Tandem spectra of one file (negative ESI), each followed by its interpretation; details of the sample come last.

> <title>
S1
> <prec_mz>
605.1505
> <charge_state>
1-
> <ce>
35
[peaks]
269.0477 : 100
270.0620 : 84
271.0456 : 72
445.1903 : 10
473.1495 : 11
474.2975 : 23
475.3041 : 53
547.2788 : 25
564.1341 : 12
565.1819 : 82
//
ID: Best ion formula, uncertain: C28H29O15-. A better scan would help confirm this. Some main peaks are unassigned, so the spectrum may be mixed. Elutes at 48.6 min.

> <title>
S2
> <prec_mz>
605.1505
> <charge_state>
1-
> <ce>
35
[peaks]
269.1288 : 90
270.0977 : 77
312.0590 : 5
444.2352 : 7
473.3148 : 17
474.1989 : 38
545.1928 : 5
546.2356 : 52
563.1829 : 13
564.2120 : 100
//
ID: Best ion formula, uncertain: C28H29O15-. A better scan would help confirm this. Some main peaks are unassigned, so the spectrum may be mixed. Elutes at 48.6 min.

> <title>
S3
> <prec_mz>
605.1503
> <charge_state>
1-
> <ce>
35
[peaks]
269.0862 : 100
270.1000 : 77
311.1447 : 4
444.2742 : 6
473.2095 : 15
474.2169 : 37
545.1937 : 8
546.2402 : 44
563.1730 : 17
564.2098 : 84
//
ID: Ion formula C28H29O15-; adduct and structure open. A better scan would help confirm this. Some main peaks are unassigned, so the spectrum may be mixed. Elutes at 48.7 min.

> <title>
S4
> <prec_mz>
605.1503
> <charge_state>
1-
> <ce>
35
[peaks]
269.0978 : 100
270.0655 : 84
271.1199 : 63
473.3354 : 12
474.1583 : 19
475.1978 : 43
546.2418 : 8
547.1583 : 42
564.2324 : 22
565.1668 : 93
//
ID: Best ion formula, uncertain: C28H29O15-. A better scan would help confirm this. Some main peaks are unassigned, so the spectrum may be mixed. Elutes at 48.7 min.

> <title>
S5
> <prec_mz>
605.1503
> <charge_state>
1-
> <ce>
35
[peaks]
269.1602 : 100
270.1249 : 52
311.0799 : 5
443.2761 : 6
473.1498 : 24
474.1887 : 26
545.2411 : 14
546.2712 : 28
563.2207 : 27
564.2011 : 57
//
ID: Best ion formula, uncertain: C28H29O15-. Elutes at 48.7 min.

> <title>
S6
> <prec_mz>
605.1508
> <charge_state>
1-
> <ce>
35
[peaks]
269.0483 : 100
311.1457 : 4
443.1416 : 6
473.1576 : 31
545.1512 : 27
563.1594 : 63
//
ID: Best ion formula, uncertain: C28H29O15-. A better scan would help confirm this. Some main peaks are unassigned, so the spectrum may be mixed. Elutes at 48.9 min.

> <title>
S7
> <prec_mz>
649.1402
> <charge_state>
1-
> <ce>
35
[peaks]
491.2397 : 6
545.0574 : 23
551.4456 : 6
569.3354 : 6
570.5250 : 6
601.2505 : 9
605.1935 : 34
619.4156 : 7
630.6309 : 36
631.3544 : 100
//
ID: Best ion formula, uncertain: C29H29O17-. Some main peaks are unassigned, so the spectrum may be mixed. Elutes at 49.0 min.

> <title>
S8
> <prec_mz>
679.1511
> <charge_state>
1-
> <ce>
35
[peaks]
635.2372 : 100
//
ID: Ion formula C30H31O18-; adduct and structure open. A better scan would help confirm this. Some main peaks are unassigned, so the spectrum may be mixed. Elutes at 49.0 min.

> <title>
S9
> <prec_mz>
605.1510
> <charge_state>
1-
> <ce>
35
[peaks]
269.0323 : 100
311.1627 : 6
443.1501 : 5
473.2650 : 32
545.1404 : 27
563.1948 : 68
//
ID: Best ion formula, uncertain: C28H29O15-. A better scan would help confirm this. Some main peaks are unassigned, so the spectrum may be mixed. Elutes at 49.0 min.

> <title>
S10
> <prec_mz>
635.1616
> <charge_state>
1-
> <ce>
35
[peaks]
284.0467 : 32
285.0440 : 8
299.0974 : 100 "C10H19O10-"
341.1492 : 4
489.2070 : 5
503.1813 : 16
575.1479 : 23
593.2479 : 57
//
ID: Best ion formula, uncertain: C29H31O16-. Elutes at 49.0 min.

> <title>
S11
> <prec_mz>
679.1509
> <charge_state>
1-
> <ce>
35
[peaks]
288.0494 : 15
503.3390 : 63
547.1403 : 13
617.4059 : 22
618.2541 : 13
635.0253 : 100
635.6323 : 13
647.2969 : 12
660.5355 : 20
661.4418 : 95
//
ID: Best ion formula, uncertain: C30H31O18-. Some main peaks are unassigned, so the spectrum may be mixed. Elutes at 49.0 min.

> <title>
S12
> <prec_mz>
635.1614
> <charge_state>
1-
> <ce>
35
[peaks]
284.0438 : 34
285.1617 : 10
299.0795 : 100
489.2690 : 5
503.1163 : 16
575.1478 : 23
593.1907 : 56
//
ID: Best ion formula, uncertain: C29H31O16-. A better scan would help confirm this. Elutes at 49.0 min.

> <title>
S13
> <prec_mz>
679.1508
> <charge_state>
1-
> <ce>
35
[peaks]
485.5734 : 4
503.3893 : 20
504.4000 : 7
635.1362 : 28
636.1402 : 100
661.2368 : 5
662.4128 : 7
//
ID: Ion formula C30H31O18-; adduct and structure open. A better scan would help confirm this. Some main peaks are unassigned, so the spectrum may be mixed. Elutes at 49.1 min.

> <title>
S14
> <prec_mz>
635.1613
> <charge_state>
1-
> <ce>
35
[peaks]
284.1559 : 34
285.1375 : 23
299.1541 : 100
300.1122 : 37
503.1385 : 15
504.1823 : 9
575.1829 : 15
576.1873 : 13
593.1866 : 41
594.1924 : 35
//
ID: Best ion formula, uncertain: C29H31O16-. A better scan would help confirm this. Some main peaks are unassigned, so the spectrum may be mixed. Elutes at 49.1 min.

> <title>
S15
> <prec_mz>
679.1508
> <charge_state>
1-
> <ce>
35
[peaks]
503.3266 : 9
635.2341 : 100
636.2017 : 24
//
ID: Ion formula C30H31O18-; adduct and structure open. A better scan would help confirm this. Some main peaks are unassigned, so the spectrum may be mixed. Elutes at 49.2 min.

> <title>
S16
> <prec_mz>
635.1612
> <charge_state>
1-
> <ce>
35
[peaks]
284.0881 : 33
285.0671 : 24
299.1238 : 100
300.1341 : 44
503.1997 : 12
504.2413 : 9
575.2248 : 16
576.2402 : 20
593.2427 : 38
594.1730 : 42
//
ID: Best ion formula, uncertain: C29H31O16-. A better scan would help confirm this. Some main peaks are unassigned, so the spectrum may be mixed. Elutes at 49.2 min.

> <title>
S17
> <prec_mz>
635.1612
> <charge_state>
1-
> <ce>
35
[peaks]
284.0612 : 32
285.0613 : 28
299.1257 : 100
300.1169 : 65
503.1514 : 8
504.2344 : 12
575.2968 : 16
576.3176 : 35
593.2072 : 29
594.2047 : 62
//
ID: Best ion formula, uncertain: C29H31O16-. A better scan would help confirm this. Some main peaks are unassigned, so the spectrum may be mixed. Elutes at 49.2 min.

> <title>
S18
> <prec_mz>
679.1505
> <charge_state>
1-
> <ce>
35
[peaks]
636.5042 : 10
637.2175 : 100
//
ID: Best ion formula, uncertain: C30H31O18-. A better scan would help confirm this. Some main peaks are unassigned, so the spectrum may be mixed. Elutes at 49.3 min.

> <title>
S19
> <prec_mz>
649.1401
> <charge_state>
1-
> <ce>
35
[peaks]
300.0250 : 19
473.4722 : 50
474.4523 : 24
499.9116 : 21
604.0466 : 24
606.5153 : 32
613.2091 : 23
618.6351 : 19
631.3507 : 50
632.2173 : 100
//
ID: Best ion formula, uncertain: C29H29O17-. Some main peaks are unassigned, so the spectrum may be mixed. Elutes at 49.3 min.

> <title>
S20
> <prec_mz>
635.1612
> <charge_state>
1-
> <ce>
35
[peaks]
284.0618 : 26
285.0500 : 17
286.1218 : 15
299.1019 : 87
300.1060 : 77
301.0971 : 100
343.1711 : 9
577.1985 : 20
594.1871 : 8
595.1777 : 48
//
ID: Best ion formula, uncertain: C29H31O16-. A better scan would help confirm this. Some main peaks are unassigned, so the spectrum may be mixed. Elutes at 49.3 min.

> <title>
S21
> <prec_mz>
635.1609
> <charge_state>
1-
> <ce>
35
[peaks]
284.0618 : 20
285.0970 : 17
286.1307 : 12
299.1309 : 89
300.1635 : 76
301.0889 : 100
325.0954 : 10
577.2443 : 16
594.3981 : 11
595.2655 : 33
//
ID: Best ion formula, uncertain: C29H31O16-. A better scan would help confirm this. Elutes at 49.4 min.

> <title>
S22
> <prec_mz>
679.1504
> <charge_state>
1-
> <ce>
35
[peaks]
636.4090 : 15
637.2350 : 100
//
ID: Best ion formula, uncertain: C30H31O18-. A better scan would help confirm this. Some main peaks are unassigned, so the spectrum may be mixed. Elutes at 49.4 min.

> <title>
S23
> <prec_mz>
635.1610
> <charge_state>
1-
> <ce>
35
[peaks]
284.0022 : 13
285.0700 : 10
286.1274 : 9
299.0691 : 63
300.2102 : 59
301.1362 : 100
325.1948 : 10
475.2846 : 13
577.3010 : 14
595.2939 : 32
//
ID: Ion formula C29H31O16-; adduct and structure open. A better scan would help confirm this. Some main peaks are unassigned, so the spectrum may be mixed. Elutes at 49.4 min.

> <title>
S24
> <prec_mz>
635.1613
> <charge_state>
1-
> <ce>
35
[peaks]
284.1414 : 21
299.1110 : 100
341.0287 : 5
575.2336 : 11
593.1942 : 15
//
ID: Best ion formula, uncertain: C29H31O16-. A better scan would help confirm this. Elutes at 49.5 min.

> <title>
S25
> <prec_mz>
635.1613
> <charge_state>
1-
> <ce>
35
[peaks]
284.2310 : 20
299.1149 : 100 "C14H19O7-"
341.0702 : 5
575.2259 : 22
593.2685 : 21
//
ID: Best ion formula, uncertain: C29H31O16-. Elutes at 49.6 min.

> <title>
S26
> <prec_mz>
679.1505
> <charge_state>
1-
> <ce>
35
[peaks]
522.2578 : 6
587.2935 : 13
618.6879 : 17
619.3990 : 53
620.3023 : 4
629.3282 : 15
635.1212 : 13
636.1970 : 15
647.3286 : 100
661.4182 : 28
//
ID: Best ion formula, uncertain: C30H31O18-. A better scan would help confirm this. Some main peaks are unassigned, so the spectrum may be mixed. Elutes at 49.6 min.

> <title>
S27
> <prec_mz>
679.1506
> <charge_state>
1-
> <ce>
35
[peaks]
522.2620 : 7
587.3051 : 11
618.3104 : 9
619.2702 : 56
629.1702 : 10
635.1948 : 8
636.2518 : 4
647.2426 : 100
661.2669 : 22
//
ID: Best ion formula, uncertain: C30H31O18-. A better scan would help confirm this. Some main peaks are unassigned, so the spectrum may be mixed. Elutes at 49.6 min.

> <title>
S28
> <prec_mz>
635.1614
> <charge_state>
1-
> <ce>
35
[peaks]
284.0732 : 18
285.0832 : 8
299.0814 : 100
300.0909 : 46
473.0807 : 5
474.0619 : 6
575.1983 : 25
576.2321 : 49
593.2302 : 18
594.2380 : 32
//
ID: Best ion formula, uncertain: C29H31O16-. A better scan would help confirm this. Some main peaks are unassigned, so the spectrum may be mixed. Elutes at 49.7 min.

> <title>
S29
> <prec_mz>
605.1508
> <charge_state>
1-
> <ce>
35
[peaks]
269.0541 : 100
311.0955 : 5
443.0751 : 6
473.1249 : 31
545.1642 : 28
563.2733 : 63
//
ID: Ion formula C28H29O15-; adduct and structure open. A better scan would help confirm this. Elutes at 49.7 min.

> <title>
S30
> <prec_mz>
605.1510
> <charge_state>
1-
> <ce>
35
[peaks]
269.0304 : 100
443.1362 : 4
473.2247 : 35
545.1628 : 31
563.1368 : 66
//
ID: Best ion formula, uncertain: C28H29O15-. A better scan would help confirm this. Elutes at 49.8 min.

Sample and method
Listed for the study as a whole: Petroselinum crispum, blank sample
Acquired on: LTQ-FT (Thermo Fisher Scientific)
This injection: cultivar: Paramount; treatment: greenhouse grown, 34S labeled; organism: Petroselinum crispum; tissue: shoot
Title: LC-MS analysis of parsley
